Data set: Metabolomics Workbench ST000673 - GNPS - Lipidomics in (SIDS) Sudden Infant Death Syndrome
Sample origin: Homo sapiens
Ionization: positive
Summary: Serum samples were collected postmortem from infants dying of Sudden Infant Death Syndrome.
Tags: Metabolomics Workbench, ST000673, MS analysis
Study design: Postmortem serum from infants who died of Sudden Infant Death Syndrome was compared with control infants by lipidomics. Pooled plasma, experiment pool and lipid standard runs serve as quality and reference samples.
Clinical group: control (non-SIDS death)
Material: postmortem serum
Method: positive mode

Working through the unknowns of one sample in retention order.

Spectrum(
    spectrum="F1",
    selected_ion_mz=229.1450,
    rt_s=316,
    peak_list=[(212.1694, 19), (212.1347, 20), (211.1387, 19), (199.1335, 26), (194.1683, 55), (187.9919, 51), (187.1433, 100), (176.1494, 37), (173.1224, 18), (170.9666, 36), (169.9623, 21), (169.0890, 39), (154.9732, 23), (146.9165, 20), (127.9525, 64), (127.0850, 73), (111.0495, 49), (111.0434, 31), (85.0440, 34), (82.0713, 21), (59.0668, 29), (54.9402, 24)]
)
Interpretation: No confident match or formula.

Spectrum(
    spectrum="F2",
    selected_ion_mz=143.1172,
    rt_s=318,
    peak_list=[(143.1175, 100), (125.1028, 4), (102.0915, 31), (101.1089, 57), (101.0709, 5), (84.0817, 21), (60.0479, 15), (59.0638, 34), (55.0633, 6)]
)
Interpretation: Ion formula C7H15N2O+; adduct and structure open.

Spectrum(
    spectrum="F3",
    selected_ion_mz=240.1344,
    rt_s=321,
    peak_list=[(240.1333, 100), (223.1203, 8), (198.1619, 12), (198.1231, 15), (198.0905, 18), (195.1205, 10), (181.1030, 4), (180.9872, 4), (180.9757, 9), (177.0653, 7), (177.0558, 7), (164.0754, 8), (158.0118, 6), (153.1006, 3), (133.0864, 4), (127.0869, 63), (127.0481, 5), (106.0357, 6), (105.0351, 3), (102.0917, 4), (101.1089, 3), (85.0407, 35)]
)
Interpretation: Formula candidates: C11H18N3O3+ (score 0.10, explains 40%). Small ions: 85.0407 C3H5N2O+.

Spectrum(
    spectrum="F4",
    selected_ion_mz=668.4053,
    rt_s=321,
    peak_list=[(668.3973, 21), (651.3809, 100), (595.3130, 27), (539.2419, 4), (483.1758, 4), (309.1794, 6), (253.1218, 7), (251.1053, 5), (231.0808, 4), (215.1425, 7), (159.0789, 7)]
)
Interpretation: Formula candidates: C41H54N3O5+ (score 0.12, explains 94%). Losses from the precursor: NH3 to 651.3809.

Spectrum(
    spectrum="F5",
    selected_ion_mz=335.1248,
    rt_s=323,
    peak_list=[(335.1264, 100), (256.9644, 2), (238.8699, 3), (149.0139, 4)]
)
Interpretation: Ion formula C19H20NaO4+; adduct and structure open. Another ion of the same compound would help confirm this.

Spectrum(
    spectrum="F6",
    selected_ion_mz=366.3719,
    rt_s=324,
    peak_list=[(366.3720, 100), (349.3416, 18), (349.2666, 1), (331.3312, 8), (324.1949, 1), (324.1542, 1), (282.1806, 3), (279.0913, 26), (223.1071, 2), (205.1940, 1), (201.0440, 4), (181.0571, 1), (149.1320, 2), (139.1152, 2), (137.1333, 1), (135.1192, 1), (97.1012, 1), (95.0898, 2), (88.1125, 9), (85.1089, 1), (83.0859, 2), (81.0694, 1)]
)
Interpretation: Tentative composition C24H48NO+. This spectrum alone may not be enough to confirm it.

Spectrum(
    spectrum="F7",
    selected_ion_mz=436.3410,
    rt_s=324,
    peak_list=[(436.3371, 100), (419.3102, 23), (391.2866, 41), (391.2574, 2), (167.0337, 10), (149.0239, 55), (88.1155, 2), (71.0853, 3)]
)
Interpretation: Losses from the precursor: C2H7N to 391.2866. Small ions: 71.0853 C5H11+.

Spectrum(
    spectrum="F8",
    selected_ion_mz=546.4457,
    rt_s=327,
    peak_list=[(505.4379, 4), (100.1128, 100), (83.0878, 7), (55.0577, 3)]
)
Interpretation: Formula candidates: C34H60NO4+ (score 0.10, explains 45%). Small ions: 100.1128 C6H14N+.

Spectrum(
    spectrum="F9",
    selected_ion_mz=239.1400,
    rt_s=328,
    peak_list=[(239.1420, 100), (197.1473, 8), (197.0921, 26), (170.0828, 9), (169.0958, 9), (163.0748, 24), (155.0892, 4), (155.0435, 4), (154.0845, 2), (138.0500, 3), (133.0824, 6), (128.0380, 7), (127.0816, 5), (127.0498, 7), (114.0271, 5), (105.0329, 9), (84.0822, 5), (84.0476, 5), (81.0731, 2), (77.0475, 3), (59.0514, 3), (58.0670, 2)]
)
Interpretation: Formula candidates: C12H19N2O3+ (score 0.08, explains 51%). Small ions: 127.0498 C5H7N2O2+.

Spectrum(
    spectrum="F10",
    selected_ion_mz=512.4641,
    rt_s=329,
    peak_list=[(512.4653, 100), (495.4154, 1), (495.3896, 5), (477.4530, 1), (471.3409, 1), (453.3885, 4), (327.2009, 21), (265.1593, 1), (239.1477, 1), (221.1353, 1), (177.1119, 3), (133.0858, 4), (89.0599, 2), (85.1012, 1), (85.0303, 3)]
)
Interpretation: Tentative composition C31H62NO4+.

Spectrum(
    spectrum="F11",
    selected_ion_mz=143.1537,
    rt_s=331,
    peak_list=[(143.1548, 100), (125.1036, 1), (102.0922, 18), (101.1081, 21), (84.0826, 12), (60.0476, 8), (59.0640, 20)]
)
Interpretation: Tentative composition C8H19N2+. Another ion of the same compound would help confirm this.

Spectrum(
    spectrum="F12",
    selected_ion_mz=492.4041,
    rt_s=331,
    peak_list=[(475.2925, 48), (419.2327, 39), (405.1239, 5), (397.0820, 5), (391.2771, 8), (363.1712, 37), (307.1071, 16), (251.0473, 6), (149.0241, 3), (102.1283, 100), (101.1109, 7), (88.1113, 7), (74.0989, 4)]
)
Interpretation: Small ions: 102.1283 C6H16N+, 88.1113 C5H14N+.

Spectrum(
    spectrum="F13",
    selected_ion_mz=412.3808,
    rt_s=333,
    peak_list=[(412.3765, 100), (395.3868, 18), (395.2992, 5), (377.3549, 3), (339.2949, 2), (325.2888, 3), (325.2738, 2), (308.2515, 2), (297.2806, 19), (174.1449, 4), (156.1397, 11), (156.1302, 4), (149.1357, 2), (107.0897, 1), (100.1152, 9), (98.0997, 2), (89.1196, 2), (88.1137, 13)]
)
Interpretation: Tentative composition C25H50NO3+. A better scan would help confirm this.

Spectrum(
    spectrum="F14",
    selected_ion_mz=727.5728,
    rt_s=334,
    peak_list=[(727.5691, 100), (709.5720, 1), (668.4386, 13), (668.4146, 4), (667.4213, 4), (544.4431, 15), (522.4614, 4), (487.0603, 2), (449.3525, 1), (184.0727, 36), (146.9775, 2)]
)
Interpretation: Ion C41H80N2O6P+, likely [M+H]+ of C41H79N2O6P; structure open. A better scan would help confirm this.
Fragment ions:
- m/z 184.0727 C5H15NO4P+
- m/z 522.4614 C29H65NO4P+
- m/z 727.5691 C41H80N2O6P+ (precursor)

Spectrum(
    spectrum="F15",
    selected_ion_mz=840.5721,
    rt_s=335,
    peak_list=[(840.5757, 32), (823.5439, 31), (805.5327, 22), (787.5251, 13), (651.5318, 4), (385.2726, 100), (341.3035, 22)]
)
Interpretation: Tentative composition C46H83NO10P+.
Fragment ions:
- m/z 341.3035 C21H41O3+
- m/z 787.5251 C46H76O8P+ (loss of 2 H2O + NH3)
- m/z 805.5327 C46H78O9P+ (loss of H2O + NH3)
- m/z 823.5439 C46H80O10P+ (loss of NH3)
- m/z 840.5757 C46H83NO10P+ (precursor)

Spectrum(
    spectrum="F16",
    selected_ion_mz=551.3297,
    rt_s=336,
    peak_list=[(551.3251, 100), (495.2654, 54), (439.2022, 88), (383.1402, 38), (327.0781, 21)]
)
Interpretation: Ion C34H48O4P+, likely [M+H]+ of C34H47O4P; structure open. A better scan would help confirm this.
Possible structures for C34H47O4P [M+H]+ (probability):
- bis(2,4-ditert-butylphenyl) phenyl phosphate, CC(C)(C)c1ccc(OP(=O)(Oc2ccccc2)Oc2ccc(C(C)(C)C)cc2C(C)(C)C)c(C(C)(C)C)c1, p=0.44
- none of these, p=0.56
Fragment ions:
- m/z 327.0781 C18H16O4P+
- m/z 383.1402 C22H24O4P+
- m/z 439.2022 C26H32O4P+
- m/z 495.2654 C30H40O4P+ (loss of C4H8)
- m/z 551.3251 C34H48O4P+ (precursor)

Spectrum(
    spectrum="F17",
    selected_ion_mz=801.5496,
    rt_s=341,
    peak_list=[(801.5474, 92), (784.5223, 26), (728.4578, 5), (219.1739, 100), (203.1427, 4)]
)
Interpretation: [M+NH4]+ of C48H69N3O6; best candidate, uncertain: Irganox 3114, CC(C)(C)c1cc(Cn2c(=O)n(Cc3cc(C(C)(C)C)c(O)c(C(C)(C)C)c3)c(=O)n(Cc3cc(C(C)(C)C)c(O)c(C(C)(C)C)c3)c2=O)cc(C(C)(C)C)c1O.
Possible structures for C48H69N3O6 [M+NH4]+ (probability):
- Irganox 3114, CC(C)(C)c1cc(Cn2c(=O)n(Cc3cc(C(C)(C)C)c(O)c(C(C)(C)C)c3)c(=O)n(Cc3cc(C(C)(C)C)c(O)c(C(C)(C)C)c3)c2=O)cc(C(C)(C)C)c1O, p=0.66
- none of these, p=0.34
Fragment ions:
- m/z 219.1739 C15H23O+
- m/z 728.4578 C44H62N3O6+ (loss of C4H11N)
- m/z 784.5223 C48H70N3O6+ (loss of NH3)
- m/z 801.5474 C48H73N4O6+ (precursor)

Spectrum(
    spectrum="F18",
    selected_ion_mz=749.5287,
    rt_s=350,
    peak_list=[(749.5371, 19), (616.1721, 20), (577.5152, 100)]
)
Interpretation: Tentative composition C40H78O10P+.

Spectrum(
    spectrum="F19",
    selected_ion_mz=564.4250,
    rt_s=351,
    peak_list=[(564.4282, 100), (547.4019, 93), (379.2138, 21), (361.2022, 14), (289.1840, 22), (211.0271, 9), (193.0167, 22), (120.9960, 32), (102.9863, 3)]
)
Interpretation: Tentatively Propanoic acid, 3,3'-sulfonylbis-, didodecyl ester, CCCCCCCCCCCCOC(=O)CCS(=O)(=O)CCC(=O)OCCCCCCCCCCCC or a related isomer (C30H58O6S, [M+NH4]+).
Possible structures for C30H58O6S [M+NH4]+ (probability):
- Propanoic acid, 3,3'-sulfonylbis-, didodecyl ester, CCCCCCCCCCCCOC(=O)CCS(=O)(=O)CCC(=O)OCCCCCCCCCCCC, p=0.61
- none of these, p=0.39
Fragment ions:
- m/z 120.9960 C3H5O3S+
- m/z 193.0167 C6H9O5S+
- m/z 211.0271 C6H11O6S+
- m/z 289.1840 C15H29O3S+
- m/z 379.2138 C18H35O6S+
- m/z 547.4019 C30H59O6S+ (loss of NH3)
- m/z 564.4282 C30H62NO6S+ (precursor)

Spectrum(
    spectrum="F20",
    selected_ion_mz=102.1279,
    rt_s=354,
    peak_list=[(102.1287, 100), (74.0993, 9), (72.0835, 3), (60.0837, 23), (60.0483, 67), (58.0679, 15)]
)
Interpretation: Tentative composition C6H16N+. Some main peaks are unassigned, so the spectrum may be mixed.

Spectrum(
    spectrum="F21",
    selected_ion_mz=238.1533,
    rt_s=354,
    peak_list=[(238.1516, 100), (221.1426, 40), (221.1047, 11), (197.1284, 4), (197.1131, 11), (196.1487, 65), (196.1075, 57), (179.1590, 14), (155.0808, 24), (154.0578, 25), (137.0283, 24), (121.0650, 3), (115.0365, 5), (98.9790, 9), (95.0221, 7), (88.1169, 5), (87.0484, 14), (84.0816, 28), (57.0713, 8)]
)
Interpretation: Losses from the precursor: C3H6 to 196.1075. Small ions: 84.0816 C5H10N+. Often a marker: 84.0816 (lysine or pipecolate immonium); isomers are possible.

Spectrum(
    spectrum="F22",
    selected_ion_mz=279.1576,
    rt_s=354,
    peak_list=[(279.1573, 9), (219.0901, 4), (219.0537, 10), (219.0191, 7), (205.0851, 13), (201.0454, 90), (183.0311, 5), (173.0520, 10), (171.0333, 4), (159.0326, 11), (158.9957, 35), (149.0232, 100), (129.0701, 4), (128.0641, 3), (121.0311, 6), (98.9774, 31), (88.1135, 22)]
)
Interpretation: Likely calcium adduct ion: CaC10H27N2O4+.
